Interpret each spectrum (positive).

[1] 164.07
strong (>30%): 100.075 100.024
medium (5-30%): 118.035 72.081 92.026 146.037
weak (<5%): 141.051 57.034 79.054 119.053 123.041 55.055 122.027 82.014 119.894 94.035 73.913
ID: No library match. No confident formula. Fragments with one fitting formula: 100.075 C5H10NO+, 72.081 C4H10N+. RT 5.2 min.

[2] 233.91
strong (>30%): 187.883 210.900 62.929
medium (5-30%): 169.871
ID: Likely inorganic or metal-containing ion. RT 5.3 min.

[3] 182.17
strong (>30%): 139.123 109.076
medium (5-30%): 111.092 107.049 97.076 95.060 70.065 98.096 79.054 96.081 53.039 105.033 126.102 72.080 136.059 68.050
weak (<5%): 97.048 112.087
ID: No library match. No confident formula. RT 5.3 min.

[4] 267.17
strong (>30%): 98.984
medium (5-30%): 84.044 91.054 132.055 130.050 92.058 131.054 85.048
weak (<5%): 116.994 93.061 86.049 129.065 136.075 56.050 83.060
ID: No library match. No confident formula. Fragments with one fitting formula: 130.050 C5H8NO3+, 91.054 C7H7+, 84.044 C4H6NO+. Possible markers: 91.054 (benzyl or tropylium), 84.044 (glutamate or glutamine fragment). RT 5.3 min.

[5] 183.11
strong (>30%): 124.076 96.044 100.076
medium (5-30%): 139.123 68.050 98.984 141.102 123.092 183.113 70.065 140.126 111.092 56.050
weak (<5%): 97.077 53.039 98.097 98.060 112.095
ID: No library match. No confident formula. Fragments with one fitting formula: 141.102 C7H13N2O+, 111.092 C6H11N2+, 100.076 C5H10NO+, 70.065 C4H8N+, 56.050 C3H6N+. RT 5.3 min.

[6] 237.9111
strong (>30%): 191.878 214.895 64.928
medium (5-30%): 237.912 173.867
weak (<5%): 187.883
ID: Likely inorganic or metal-containing ion. RT 5.3 min.

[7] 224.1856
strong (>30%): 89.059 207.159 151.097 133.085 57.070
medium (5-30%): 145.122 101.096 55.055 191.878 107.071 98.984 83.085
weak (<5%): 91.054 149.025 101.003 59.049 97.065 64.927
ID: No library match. No confident formula. RT 5.3 min.

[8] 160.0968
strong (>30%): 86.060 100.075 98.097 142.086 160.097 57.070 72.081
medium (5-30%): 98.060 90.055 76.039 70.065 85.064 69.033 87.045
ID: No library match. No confident formula. Fragments with one fitting formula: 142.086 C7H12NO2+, 100.075 C5H10NO+, 98.060 C5H8NO+, 90.055 C3H8NO2+, 86.060 C4H8NO+, 76.039 C2H6NO2+, 72.081 C4H10N+, 57.070 C4H9+. RT 5.3 min.

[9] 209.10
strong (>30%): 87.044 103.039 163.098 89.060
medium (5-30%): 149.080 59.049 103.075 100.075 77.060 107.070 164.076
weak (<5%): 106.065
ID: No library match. No confident formula. Fragments with one fitting formula: 107.070 C4H11O3+, 103.075 C5H11O2+, 103.039 C4H7O3+, 100.075 C5H10NO+, 77.060 C3H9O2+, 59.049 C3H7O+. RT 5.3 min.

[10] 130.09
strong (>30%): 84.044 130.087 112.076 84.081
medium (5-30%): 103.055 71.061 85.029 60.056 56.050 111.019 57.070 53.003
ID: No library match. No confident formula. RT 5.3 min.

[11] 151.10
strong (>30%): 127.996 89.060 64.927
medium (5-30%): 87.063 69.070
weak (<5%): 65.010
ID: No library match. No confident formula. RT 5.3 min.

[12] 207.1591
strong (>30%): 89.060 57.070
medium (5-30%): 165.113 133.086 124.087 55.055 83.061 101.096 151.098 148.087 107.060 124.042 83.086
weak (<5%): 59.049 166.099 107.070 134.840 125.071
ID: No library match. No confident formula. Fragments with one fitting formula: 165.113 C8H13N4+, 151.098 C7H11N4+, 133.086 C6H13O3+, 124.087 C6H10N3+, 101.096 C6H13O+, 89.060 C4H9O2+, 83.061 C4H7N2+, 57.070 C4H9+. Possible markers: 133.086 (polyethylene glycol unit), 89.060 (polyethylene glycol unit). RT 5.4 min.

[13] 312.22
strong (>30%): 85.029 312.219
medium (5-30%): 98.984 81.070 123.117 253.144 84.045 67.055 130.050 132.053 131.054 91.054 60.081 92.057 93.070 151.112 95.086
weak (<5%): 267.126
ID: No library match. No confident formula. Fragments with one fitting formula: 123.117 C9H15+, 93.070 C7H9+, 91.054 C7H7+, 85.029 C4H5O2+, 84.045 C4H6NO+, 81.070 C6H9+, 67.055 C5H7+, 60.081 C3H10N+. Possible markers: 85.029 (the acylcarnitine marker). RT 5.4 min.

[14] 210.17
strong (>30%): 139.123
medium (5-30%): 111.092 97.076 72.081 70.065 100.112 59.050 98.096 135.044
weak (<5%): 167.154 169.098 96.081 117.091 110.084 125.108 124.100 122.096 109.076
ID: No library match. No confident formula. Fragments with one fitting formula: 139.123 C8H15N2+, 111.092 C6H11N2+, 97.076 C5H9N2+. RT 5.4 min.

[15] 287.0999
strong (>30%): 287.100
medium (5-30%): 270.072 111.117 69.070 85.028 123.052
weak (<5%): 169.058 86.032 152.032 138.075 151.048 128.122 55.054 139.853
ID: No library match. No confident formula. Fragments with one fitting formula: 69.070 C5H9+, 55.054 C4H7+. RT 5.4 min.

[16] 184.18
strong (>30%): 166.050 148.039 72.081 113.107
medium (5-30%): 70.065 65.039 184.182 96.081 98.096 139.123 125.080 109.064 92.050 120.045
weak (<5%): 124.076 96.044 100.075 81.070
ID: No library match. No confident formula. Fragments with one fitting formula: 139.123 C8H15N2+, 98.096 C6H12N+, 96.081 C6H10N+, 72.081 C4H10N+, 70.065 C4H8N+. Possible markers: 70.065 (proline immonium). RT 5.4 min.

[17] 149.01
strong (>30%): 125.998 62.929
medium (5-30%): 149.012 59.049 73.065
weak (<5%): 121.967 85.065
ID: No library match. No confident formula. RT 5.4 min.

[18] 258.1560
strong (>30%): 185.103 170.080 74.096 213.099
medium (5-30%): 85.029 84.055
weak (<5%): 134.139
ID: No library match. No confident formula. Fragments with one fitting formula: 84.055 C3H6N3+, 74.096 C4H12N+. RT 5.4 min.

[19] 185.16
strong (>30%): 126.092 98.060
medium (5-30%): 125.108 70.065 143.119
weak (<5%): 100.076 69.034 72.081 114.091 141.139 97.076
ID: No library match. No confident formula. RT 5.4 min.

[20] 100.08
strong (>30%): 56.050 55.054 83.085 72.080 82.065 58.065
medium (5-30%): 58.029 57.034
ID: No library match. No confident formula. RT 5.4 min.

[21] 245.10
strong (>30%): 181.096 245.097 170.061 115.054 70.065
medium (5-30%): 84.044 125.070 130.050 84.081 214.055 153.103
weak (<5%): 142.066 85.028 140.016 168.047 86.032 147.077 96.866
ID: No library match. No confident formula. Fragments with one fitting formula: 153.103 C8H13N2O+, 115.054 C9H7+, 84.081 C5H10N+, 84.044 C4H6NO+, 70.065 C4H8N+. Possible markers: 84.081 (lysine or pipecolate immonium), 84.044 (glutamate or glutamine fragment), 70.065 (proline immonium). RT 5.4 min.

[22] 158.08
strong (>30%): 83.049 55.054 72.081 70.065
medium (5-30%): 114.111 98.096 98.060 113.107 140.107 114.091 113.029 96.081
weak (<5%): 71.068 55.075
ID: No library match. No confident formula. Fragments with one fitting formula: 114.091 C6H12NO+, 98.096 C6H12N+, 98.060 C5H8NO+, 96.081 C6H10N+, 83.049 C5H7O+, 72.081 C4H10N+, 70.065 C4H8N+, 55.054 C4H7+. Possible markers: 70.065 (proline immonium). RT 5.5 min.

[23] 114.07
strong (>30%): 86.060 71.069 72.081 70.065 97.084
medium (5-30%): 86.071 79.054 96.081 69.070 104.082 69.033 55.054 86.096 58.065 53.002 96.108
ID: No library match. No confident formula. RT 5.5 min.

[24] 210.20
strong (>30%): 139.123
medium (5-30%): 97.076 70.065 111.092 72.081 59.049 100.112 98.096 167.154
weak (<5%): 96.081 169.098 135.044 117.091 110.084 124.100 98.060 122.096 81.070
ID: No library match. No confident formula. RT 5.5 min.

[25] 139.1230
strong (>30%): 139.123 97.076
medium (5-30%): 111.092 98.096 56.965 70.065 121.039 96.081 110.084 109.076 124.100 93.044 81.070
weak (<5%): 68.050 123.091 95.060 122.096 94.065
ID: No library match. No confident formula. Fragments with one fitting formula: 111.092 C6H11N2+, 109.076 C6H9N2+, 98.096 C6H12N+, 97.076 C5H9N2+, 96.081 C6H10N+, 81.070 C6H9+, 70.065 C4H8N+, 68.050 C4H6N+. Possible markers: 70.065 (proline immonium). RT 5.5 min.

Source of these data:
Species: Homo sapiens
Mass spectrometer: Q Exactive
Preparation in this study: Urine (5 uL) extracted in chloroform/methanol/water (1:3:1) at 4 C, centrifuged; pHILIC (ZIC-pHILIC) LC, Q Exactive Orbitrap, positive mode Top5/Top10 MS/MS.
Material: urine
Smoking: NonSmoker
Extract: chloroform/methanol/water (1:3:1)
Clinical group: resistant hypertension patients
Method: pHILIC, Q Exactive, positive mode MS/MS
Study: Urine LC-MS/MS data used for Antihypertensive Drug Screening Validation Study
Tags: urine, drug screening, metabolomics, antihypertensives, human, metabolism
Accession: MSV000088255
